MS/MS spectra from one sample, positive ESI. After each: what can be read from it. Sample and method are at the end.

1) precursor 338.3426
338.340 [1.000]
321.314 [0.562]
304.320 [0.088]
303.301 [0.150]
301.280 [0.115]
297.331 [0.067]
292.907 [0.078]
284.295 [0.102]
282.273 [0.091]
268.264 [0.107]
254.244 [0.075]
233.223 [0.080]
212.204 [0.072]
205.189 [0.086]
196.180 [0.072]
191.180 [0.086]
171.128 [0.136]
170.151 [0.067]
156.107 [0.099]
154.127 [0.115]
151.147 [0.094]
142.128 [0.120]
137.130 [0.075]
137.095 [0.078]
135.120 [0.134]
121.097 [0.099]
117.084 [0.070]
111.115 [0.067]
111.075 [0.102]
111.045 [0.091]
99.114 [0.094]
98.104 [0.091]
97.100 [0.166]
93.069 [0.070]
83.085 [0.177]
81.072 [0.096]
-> Likely the lipid FA 22:1 amide (C22H43NO, [M+H]+). RT = 9.0 min

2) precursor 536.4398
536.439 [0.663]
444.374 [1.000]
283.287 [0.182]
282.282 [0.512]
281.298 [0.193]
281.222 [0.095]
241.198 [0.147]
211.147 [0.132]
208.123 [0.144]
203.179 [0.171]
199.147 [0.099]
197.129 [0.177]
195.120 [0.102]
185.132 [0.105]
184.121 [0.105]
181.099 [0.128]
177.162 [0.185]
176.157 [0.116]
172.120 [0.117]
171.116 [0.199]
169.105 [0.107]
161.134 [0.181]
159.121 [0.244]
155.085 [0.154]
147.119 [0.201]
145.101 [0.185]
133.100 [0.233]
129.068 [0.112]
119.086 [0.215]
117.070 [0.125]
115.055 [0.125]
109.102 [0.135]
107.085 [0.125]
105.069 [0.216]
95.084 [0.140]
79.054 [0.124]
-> Not annotated. RT = 8.3 min

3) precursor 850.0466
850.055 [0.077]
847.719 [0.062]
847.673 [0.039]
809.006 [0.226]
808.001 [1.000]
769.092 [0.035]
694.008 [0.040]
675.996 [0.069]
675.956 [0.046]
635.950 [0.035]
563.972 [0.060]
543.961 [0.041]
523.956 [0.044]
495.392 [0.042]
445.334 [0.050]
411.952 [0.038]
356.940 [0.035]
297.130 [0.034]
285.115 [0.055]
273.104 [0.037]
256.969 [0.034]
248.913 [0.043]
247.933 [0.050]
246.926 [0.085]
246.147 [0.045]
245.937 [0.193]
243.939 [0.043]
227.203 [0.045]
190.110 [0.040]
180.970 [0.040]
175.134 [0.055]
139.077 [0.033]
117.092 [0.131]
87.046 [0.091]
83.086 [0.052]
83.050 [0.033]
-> Precursor loses C3H6 to 808.001. RT = 8.5 min

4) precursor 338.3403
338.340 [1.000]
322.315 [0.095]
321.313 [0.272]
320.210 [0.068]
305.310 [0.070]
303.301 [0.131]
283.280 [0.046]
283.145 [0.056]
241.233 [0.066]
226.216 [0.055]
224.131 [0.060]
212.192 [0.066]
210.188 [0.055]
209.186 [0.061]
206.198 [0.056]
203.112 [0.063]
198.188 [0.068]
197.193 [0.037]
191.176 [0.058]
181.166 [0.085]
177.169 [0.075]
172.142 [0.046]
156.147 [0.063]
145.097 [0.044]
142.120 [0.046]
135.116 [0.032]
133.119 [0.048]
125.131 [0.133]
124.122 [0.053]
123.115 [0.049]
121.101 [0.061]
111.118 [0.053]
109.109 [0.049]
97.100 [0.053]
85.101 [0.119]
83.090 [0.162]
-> Tentative composition C22H44NO+. RT = 8.5 min

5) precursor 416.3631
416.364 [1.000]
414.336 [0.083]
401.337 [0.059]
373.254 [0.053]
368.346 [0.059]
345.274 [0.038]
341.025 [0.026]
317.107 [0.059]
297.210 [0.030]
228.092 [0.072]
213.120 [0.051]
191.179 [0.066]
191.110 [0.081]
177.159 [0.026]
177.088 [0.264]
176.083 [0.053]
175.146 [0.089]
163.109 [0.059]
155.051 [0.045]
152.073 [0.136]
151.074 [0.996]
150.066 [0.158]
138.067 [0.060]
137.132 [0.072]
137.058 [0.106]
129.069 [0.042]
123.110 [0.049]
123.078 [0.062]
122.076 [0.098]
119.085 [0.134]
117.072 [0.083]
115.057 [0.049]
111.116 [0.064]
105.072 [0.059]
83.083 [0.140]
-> Ranked ion formulas (unconfirmed): C26H46N3O+ (49% of fragment height). RT = 8.7 min

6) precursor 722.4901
719.498 [0.038]
686.444 [0.028]
685.432 [0.052]
666.458 [0.026]
665.460 [0.129]
664.457 [0.391] (C42H65O4P+•)
663.453 [0.781] (C42H64O4P+ (loss of C2H5NO))
663.328 [0.028]
609.395 [0.029]
608.401 [0.040]
607.389 [0.202] (C38H56O4P+)
606.846 [0.030]
553.341 [0.028]
552.325 [0.070] (C33H47NO4P+)
551.329 [0.089] (C34H48O4P+)
497.273 [0.051]
496.270 [0.333]
495.264 [1.000] (C30H40O4P+)
440.204 [0.116]
439.204 [0.515] (C26H32O4P+)
384.145 [0.058]
383.140 [0.293]
328.079 [0.107]
327.077 [0.218] (C18H16O4P+)
311.291 [0.052]
307.108 [0.034]
252.052 [0.022]
251.046 [0.108] (C12H12O4P+)
175.015 [0.021]
147.117 [0.032]
-> Tentative composition C44H69NO5P+. Estimated probability 0.58. RT = 9.2 min

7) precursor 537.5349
537.535 [0.646] (precursor)
300.310 [0.110]
299.305 [0.570] (C18H39N2O+)
284.286 [0.020]
283.283 [0.177]
282.278 [1.000] (C18H36NO+)
281.295 [0.338] (C18H37N2+)
-> Tentatively N-[2-(hexadecanoylamino)ethyl]hexadecanamide, CCCCCCCCCCCCCCCC(=O)NCCNC(=O)CCCCCCCCCCCCCCC or a related isomer (C34H68N2O2, [M+H]+). Class: Fatty Acyls. Estimated probability 0.68. RT = 9.2 min.
Chance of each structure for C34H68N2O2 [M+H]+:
  N-[2-(hexadecanoylamino)ethyl]hexadecanamide, CCCCCCCCCCCCCCCC(=O)NCCNC(=O)CCCCCCCCCCCCCCC, p=68%
  other, p=32%

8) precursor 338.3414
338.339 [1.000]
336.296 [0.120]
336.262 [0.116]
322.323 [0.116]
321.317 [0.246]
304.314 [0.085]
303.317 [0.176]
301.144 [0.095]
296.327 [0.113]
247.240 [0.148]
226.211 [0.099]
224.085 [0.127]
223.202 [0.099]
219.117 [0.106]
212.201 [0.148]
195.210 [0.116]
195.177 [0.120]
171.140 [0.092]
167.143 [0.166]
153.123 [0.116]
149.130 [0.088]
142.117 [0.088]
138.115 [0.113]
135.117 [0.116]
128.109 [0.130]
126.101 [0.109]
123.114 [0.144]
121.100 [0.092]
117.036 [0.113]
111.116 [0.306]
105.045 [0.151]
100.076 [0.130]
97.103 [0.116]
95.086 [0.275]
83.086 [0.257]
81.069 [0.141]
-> Ion formula C22H44NO+; adduct and structure open. RT = 9.0 min

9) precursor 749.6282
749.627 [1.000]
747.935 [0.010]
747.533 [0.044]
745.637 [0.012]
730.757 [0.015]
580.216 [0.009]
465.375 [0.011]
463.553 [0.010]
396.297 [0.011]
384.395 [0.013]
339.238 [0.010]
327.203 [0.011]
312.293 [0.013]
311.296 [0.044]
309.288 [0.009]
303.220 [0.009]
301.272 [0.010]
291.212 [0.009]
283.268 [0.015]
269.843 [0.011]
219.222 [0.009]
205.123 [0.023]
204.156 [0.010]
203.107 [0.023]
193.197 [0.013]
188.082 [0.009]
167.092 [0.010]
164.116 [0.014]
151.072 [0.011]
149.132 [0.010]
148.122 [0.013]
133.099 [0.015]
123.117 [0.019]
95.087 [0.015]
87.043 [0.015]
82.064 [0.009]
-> Unknown. RT = 9.0 min

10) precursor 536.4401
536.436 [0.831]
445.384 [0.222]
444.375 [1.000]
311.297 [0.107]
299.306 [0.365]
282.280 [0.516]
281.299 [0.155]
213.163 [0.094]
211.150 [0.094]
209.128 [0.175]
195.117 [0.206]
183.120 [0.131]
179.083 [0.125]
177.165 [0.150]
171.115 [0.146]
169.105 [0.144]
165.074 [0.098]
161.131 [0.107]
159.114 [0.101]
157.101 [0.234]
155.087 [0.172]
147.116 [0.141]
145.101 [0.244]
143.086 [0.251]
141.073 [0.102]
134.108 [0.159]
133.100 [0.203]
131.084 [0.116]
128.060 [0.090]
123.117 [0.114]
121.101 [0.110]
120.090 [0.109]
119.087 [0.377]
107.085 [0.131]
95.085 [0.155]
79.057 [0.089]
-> Unassigned. RT = 8.3 min

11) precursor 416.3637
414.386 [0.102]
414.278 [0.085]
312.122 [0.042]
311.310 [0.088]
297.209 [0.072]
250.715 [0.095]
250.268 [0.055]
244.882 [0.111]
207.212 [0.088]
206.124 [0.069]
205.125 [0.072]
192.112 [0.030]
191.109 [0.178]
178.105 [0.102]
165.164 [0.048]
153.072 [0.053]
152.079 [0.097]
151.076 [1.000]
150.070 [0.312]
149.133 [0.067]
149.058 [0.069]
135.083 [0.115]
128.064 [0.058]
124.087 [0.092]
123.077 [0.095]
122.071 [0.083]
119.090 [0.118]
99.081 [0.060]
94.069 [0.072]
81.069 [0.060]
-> Unassigned. RT = 8.7 min

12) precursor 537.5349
537.537 [0.545] (precursor)
519.525 [0.029]
310.311 [0.022]
300.306 [0.110]
299.304 [0.562] (C18H39N2O+)
283.282 [0.162]
282.279 [1.000] (C18H36NO+)
281.297 [0.319] (C18H37N2+)
254.248 [0.031]
149.096 [0.021]
87.043 [0.025]
-> Tentatively N-[2-(hexadecanoylamino)ethyl]hexadecanamide, CCCCCCCCCCCCCCCC(=O)NCCNC(=O)CCCCCCCCCCCCCCC or a related isomer (C34H68N2O2, [M+H]+). Estimated probability 0.67. RT = 9.2 min.
Chance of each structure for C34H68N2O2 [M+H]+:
  N-[2-(hexadecanoylamino)ethyl]hexadecanamide, CCCCCCCCCCCCCCCC(=O)NCCNC(=O)CCCCCCCCCCCCCCC, p=67%
  other, p=33%

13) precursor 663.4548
663.454 [1.000]
661.450 [0.022]
660.477 [0.027]
609.398 [0.088]
608.396 [0.378]
607.392 [0.889] (C38H56O4P+ (loss of C4H8))
552.337 [0.116] (C34H49O4P+•)
551.328 [0.314] (C34H48O4P+)
551.059 [0.019]
496.275 [0.141] (C30H41O4P+•)
495.269 [0.435]
452.731 [0.020]
441.213 [0.031]
440.204 [0.090]
439.204 [0.445] (C26H32O4P+)
384.147 [0.099]
383.141 [0.277] (C22H24O4P+)
328.081 [0.029]
327.077 [0.380] (C18H16O4P+)
312.296 [0.034]
311.294 [0.205]
310.279 [0.030]
309.279 [0.260]
251.049 [0.105]
190.161 [0.019]
147.116 [0.021]
83.084 [0.019]
81.069 [0.030]
-> Likely Tris(2,4-di-tert-butylphenyl)phosphate, CC(C)(C)c1ccc(OP(=O)(Oc2ccc(C(C)(C)C)cc2C(C)(C)C)Oc2ccc(C(C)(C)C)cc2C(C)(C)C)c(C(C)(C)C)c1 (C42H63O4P, [M+H]+). Class: Organic phosphoric acids and derivatives. Estimated probability 0.81. RT = 9.2 min.
Chance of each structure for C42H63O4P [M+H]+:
  Tris(2,4-di-tert-butylphenyl)phosphate, CC(C)(C)c1ccc(OP(=O)(Oc2ccc(C(C)(C)C)cc2C(C)(C)C)Oc2ccc(C(C)(C)C)cc2C(C)(C)C)c(C(C)(C)C)c1, p=81%
  other, p=19%

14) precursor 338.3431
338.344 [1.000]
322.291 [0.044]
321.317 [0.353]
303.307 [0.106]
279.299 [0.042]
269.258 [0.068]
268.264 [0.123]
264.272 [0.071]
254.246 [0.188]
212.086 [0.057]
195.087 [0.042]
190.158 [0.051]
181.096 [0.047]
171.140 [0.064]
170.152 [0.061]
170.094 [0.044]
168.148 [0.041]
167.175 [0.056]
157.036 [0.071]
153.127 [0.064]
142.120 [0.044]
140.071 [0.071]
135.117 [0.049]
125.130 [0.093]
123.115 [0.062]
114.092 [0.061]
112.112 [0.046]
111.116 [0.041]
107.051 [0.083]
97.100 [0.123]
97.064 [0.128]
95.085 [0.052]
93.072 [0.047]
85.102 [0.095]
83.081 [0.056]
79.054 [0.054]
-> Precursor loses NH3 to 321.317, H2O + NH3 to 303.307. RT = 8.5 min

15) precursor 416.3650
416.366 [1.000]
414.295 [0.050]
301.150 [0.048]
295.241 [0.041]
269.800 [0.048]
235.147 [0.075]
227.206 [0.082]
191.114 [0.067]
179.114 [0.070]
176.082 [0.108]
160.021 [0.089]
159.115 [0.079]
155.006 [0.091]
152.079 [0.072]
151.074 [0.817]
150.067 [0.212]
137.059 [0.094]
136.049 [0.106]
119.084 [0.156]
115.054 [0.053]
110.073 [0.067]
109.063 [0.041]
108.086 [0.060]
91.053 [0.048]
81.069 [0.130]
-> No annotation. RT = 8.8 min

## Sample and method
Mass spectrometer: maXis
Sample: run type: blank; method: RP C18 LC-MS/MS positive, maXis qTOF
Study: AMG 500 antibiotics 09222016
Keywords: Fecal, American Gut, antibiotic
